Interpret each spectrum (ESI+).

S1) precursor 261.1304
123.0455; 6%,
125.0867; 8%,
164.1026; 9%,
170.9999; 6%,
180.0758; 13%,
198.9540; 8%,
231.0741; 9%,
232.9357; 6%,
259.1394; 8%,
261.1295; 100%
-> No annotation. RT = 13.2 min

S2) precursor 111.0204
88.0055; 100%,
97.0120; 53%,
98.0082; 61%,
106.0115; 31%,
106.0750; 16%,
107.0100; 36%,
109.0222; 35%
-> Tentative composition C2H8O3P+. A better scan would help confirm this. RT = 13.3 min

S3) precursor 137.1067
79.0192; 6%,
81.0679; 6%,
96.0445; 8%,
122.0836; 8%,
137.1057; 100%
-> C8H13N2+; most likely C8H12N2 as [M+H]+. No structure assigned. RT = 13.0 min

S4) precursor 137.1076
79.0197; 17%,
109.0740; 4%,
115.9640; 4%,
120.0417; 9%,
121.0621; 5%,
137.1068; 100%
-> Tentative composition C8H13N2+. A better scan would help confirm this. RT = 13.1 min

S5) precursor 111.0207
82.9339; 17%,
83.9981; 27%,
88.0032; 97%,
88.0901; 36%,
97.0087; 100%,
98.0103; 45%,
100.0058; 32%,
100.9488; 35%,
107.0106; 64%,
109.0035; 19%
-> Tentative composition C2H8O3P+. RT = 13.1 min

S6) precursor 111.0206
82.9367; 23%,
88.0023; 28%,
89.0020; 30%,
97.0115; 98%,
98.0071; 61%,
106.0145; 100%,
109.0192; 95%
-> Ion formula C2H8O3P+; adduct and structure open. A better scan would help confirm this. RT = 13.0 min

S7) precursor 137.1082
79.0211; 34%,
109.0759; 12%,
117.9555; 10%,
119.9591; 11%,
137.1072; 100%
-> Tentative composition C8H13N2+. A better scan would help confirm this. RT = 13.1 min

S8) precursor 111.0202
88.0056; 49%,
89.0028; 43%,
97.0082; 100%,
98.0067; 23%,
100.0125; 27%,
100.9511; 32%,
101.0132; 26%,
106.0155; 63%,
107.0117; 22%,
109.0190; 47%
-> Tentative composition C2H8O3P+. A better scan would help confirm this. RT = 13.2 min

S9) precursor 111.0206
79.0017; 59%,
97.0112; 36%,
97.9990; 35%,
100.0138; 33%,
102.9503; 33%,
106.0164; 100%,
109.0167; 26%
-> Tentative composition C2H8O3P+. A better scan would help confirm this. RT = 13.1 min

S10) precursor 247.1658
124.0867; 100% C6H10N3+ loss of C6H9N3,
136.1019; 9%,
146.0729; 14%,
177.9879; 7%,
188.9805; 11%,
189.0924; 8%,
206.1421; 11%,
214.1404; 7%,
230.8941; 7%,
237.8950; 11%
-> Tentative composition C12H19N6+. A better scan would help confirm this. Confidence 0.90. RT = 13.0 min

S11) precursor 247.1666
83.0589; 10% C4H7N2+ loss of C8H12N4,
124.0869; 100% C6H10N3+ loss of C6H9N3,
148.0847; 20%,
165.1133; 8% C8H13N4+ loss of C4H6N2,
165.9555; 8%,
187.1136; 10%,
189.1131; 18% C10H13N4+ loss of C2H6N2,
204.9709; 7%,
205.9646; 9%,
217.1360; 6%
-> Tentative composition C12H19N6+. A better scan would help confirm this. Confidence 0.90. RT = 13.1 min

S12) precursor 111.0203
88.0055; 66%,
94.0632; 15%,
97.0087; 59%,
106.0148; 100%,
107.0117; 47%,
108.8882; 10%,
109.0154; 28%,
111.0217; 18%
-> Tentative composition C2H8O3P+. A better scan would help confirm this. RT = 13.2 min

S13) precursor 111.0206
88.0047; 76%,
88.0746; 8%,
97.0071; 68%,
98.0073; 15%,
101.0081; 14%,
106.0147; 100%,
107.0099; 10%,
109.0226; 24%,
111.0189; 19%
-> Tentative composition C2H8O3P+. A better scan would help confirm this. RT = 13.1 min

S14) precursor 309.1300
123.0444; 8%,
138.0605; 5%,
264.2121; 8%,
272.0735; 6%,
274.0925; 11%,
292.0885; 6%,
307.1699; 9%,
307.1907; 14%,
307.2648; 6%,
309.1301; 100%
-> Precursor loses H2O + NH3 to 274.0925. Small ions: 123.0444 C7H7O2+. RT = 13.2 min

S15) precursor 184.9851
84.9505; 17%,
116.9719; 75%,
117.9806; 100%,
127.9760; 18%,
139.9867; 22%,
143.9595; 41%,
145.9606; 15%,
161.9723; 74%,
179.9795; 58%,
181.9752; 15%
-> Likely inorganic or metal-containing ion. Confidence 0.80. RT = 13.3 min

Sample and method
Instrument: maXis
This injection: run type: blank
Dataset: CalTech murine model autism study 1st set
